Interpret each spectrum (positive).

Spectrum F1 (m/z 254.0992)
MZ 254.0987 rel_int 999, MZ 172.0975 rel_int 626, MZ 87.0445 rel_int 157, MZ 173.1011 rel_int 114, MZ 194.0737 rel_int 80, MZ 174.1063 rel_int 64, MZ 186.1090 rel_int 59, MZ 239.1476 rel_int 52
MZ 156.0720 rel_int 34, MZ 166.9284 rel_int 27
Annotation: Tentatively 2-[acetyl(2-acetyloxyethyl)amino]ethyl acetate, CC(=O)OCCN(CCOC(C)=O)C(C)=O (C10H17NO5, [M+Na]+). Likely class: Carboxylic acids and derivatives. A better scan would help confirm this. Eluted at 586 s.
Ranked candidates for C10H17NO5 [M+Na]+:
  2-[acetyl(2-acetyloxyethyl)amino]ethyl acetate, CC(=O)OCCN(CCOC(C)=O)C(C)=O 51%
  other 49%

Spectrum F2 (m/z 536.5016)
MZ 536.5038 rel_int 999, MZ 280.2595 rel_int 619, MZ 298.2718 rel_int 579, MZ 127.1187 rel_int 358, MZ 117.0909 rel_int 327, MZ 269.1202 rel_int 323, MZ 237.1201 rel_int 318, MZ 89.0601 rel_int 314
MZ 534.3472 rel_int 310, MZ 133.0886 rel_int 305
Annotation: Tentative composition C34H66NO3+. A better scan would help confirm this. Some main peaks are unassigned, so the spectrum may be mixed. Eluted at 558 s.

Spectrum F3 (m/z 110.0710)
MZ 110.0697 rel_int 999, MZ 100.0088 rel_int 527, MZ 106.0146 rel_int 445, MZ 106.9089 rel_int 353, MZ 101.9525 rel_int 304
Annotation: Tentative composition C5H8N3+. A better scan would help confirm this. Eluted at 553 s.

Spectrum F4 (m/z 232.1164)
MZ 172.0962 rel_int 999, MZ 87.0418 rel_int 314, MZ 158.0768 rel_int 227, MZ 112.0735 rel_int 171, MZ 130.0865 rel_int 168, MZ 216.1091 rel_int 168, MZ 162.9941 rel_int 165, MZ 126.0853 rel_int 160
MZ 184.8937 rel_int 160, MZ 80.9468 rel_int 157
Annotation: Precursor loses C2H4O2 to 172.0962. Tentative composition C10H18NO5+. A better scan would help confirm this. Some main peaks are unassigned, so the spectrum may be mixed. Eluted at 561 s.

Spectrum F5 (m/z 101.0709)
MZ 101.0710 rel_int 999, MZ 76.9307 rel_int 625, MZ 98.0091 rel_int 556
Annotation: Tentative composition C4H9N2O+. A better scan would help confirm this. Eluted at 573 s.

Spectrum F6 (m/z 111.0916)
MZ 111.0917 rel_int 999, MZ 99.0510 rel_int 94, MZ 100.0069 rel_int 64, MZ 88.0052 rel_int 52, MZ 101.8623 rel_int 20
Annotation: Tentative composition C6H11N2+. Eluted at 596 s.

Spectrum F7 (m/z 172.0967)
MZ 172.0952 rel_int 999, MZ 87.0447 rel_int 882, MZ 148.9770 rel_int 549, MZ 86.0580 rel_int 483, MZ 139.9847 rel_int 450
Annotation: Composition C8H14NO3+; not identified further. Eluted at 574 s.

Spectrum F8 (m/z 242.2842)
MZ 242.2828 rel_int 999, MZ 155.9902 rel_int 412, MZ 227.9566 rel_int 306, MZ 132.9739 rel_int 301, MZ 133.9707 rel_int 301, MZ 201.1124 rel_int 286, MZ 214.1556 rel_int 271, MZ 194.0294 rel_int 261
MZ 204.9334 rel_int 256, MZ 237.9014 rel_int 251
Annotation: Tentative composition C16H36N+. Some main peaks are unassigned, so the spectrum may be mixed. Eluted at 598 s.

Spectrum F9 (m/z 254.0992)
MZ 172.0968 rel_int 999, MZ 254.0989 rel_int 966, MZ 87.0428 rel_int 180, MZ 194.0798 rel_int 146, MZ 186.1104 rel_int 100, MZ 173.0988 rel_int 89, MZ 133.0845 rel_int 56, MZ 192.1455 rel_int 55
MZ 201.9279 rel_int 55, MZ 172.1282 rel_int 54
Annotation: Tentative composition C10H17NNaO5+. This ion alone may not settle the call. Eluted at 551 s.

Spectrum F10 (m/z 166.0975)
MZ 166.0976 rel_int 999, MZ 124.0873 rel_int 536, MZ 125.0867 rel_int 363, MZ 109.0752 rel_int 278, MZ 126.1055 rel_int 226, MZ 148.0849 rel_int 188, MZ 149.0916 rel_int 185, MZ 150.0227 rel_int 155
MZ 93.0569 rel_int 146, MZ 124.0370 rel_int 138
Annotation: Precursor loses C2H2O to 124.0873. Tentative composition C8H12N3O+. A better scan would help confirm this. Eluted at 579 s.

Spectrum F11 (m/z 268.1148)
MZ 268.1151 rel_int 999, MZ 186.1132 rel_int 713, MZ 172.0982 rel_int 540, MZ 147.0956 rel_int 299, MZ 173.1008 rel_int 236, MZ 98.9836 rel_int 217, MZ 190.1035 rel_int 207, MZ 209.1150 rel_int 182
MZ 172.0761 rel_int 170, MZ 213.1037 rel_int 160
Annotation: Ion C11H19NNaO5+, likely [M+Na]+ of C11H19NO5; structure open. Likely class: Carboxylic acids and derivatives. A better scan would help confirm this. Eluted at 592 s.
Ranked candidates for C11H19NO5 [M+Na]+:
  CCC(=O)OCCN(CCOC(C)=O)C(C)=O (in silico) 9%
  2-[formyl(2-propanoyloxyethyl)amino]ethyl propanoate, CCC(=O)OCCN(C=O)CCOC(=O)CC 8%
  other 83%

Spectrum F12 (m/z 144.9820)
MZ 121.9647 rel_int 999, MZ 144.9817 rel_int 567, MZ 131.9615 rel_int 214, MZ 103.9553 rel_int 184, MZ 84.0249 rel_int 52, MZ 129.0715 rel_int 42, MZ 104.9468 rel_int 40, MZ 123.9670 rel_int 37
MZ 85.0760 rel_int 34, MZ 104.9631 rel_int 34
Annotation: Likely inorganic or metal-containing ion. Eluted at 557 s.

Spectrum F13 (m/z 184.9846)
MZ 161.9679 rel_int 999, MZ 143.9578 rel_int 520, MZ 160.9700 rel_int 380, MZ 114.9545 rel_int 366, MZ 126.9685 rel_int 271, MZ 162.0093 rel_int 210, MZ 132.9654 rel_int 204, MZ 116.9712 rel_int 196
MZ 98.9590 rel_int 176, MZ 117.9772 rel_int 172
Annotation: Likely inorganic or metal-containing ion. A better scan would help confirm this. Eluted at 599 s.

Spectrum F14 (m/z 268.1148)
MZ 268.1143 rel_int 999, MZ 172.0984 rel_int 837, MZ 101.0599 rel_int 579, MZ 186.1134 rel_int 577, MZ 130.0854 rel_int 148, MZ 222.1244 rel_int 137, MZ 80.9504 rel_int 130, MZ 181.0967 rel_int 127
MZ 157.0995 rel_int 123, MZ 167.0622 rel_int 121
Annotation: Composition C11H19NNaO5+; not identified further. A better scan would help confirm this. Eluted at 558 s.

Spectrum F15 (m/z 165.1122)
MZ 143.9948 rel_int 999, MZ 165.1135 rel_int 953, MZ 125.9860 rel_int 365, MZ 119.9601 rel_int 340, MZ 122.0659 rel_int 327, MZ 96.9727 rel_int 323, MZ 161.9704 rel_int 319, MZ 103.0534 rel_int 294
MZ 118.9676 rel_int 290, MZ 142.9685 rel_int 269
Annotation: Tentative composition C8H13N4+. A better scan would help confirm this. Some main peaks are unassigned, so the spectrum may be mixed. Eluted at 598 s.

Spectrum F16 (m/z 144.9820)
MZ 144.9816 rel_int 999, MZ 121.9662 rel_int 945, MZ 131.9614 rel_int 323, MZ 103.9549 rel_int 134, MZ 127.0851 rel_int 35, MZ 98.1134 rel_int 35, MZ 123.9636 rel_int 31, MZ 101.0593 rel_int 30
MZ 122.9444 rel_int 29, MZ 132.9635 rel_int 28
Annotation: Likely inorganic or metal-containing ion. Eluted at 593 s.

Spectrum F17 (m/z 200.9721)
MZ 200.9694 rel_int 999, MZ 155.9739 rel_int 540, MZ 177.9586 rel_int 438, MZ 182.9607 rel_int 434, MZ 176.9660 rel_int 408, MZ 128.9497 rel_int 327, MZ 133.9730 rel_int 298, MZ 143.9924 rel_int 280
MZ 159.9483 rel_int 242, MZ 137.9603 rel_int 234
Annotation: Precursor loses H2O to 182.9607. Eluted at 598 s.

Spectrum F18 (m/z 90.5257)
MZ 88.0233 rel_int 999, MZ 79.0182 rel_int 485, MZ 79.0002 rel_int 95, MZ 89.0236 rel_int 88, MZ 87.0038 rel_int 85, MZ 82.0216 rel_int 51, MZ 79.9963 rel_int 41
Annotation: Not annotated. Eluted at 599 s.

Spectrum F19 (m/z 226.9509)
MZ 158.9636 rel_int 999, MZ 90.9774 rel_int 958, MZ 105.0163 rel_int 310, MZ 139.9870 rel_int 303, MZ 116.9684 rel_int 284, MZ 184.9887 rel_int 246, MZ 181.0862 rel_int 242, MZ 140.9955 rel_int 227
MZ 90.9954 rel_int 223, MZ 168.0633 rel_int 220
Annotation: Likely inorganic or metal-containing ion. A better scan would help confirm this. Eluted at 579 s.

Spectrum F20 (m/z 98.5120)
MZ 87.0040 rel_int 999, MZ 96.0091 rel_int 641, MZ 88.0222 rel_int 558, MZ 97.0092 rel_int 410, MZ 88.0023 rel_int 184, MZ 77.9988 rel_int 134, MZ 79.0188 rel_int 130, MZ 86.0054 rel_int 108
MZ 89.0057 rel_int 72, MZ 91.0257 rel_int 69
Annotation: Not annotated. Eluted at 599 s.

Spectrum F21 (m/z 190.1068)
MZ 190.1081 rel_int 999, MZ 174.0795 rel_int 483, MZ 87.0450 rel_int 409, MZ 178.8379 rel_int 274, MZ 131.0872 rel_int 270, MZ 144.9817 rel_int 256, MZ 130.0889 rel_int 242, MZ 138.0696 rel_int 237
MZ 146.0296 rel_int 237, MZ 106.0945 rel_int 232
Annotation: Composition C8H16NO4+; not identified further. A better scan would help confirm this. Some main peaks are unassigned, so the spectrum may be mixed. Eluted at 589 s.

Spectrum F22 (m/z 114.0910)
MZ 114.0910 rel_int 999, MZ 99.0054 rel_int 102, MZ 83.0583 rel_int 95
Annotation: Tentative composition C6H12NO+. A better scan would help confirm this. Eluted at 552 s.

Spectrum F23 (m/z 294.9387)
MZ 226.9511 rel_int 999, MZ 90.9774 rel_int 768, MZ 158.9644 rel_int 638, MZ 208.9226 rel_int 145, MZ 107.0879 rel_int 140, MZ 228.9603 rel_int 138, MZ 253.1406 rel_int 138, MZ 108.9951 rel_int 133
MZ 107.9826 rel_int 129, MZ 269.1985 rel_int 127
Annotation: Likely inorganic or metal-containing ion. A better scan would help confirm this. Eluted at 596 s.

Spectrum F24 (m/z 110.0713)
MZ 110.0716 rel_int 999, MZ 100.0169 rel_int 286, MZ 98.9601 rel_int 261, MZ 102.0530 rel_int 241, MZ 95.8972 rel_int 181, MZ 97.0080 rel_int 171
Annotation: Tentative composition C5H8N3+. A better scan would help confirm this. Eluted at 574 s.

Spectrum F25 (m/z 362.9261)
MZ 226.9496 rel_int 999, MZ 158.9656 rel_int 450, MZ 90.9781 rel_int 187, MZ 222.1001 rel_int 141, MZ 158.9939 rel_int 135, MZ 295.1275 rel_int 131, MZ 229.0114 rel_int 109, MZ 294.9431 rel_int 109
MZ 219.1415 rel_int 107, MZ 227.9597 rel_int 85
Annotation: Likely inorganic or metal-containing ion. A better scan would help confirm this. Eluted at 596 s.

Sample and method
Species: Homo sapiens
MS platform: maXis
Study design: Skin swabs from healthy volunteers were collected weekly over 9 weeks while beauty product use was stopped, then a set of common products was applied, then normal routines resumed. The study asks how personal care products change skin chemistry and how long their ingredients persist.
Method: C18 positive ESI, maXis Q-TOF
Time: week 0
Treatment: personal products before study
Material: skin swab, Foot
Clinical group: healthy
Title: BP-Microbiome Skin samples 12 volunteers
